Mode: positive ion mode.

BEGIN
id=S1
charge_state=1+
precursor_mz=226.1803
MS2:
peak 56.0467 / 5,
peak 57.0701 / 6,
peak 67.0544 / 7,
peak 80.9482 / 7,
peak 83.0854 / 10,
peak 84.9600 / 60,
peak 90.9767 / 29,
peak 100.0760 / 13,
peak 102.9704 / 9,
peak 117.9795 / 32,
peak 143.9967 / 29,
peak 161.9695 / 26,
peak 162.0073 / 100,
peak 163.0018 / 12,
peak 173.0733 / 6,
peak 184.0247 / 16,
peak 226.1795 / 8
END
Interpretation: Tentative composition C13H24NO2+. This scan alone may not settle the call. Much of the strong signal is not assigned to this ion. Observed at 1.6 min.

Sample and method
Instrument: Q Exactive
Method: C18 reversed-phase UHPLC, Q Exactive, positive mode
Run type: blank
Project: EMP 500 Metabolomics
Tags: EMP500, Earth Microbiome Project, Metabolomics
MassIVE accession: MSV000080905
